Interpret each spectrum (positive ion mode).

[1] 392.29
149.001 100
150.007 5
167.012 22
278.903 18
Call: Reads as siloxane background ion. This scan alone may not settle the call. Confidence 0.93. Observed at 0.2 min.

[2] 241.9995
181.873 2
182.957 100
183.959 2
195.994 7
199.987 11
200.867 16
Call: Reads as inorganic or metal-containing ion. Confidence 0.65. Observed at 1.2 min.

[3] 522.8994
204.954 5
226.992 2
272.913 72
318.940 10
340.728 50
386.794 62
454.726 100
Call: Reads as inorganic or metal-containing ion. Confidence 0.65. Observed at 1.4 min.

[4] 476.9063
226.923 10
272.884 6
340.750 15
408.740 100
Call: Reads as inorganic or metal-containing ion. Confidence 0.65. Observed at 1.4 min.

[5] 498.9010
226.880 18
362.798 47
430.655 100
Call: Reads as inorganic or metal-containing ion. Confidence 0.65. Observed at 1.5 min.

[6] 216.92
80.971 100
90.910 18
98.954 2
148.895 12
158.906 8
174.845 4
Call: Reads as inorganic or metal-containing ion. Confidence 0.65. Observed at 1.6 min.

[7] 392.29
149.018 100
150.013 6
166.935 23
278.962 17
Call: Reads as siloxane background ion. This scan alone may not settle the call. Confidence 0.93. Observed at 2.4 min.

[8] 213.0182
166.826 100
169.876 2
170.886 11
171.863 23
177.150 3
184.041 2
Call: Reads as inorganic or metal-containing ion. Confidence 0.65. Observed at 2.9 min.

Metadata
Organism: Thalassiosira pseudonana
Instrument: Thermo Scientific LTQ FT Ultra
Run details: method: reverse phase LC, LTQ FT Ultra, ESI positive; extract: 90:10 water:acetonitrile
Title: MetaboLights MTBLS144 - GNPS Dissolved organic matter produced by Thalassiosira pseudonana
Keywords: Thalassiosira pseudonana
Accession: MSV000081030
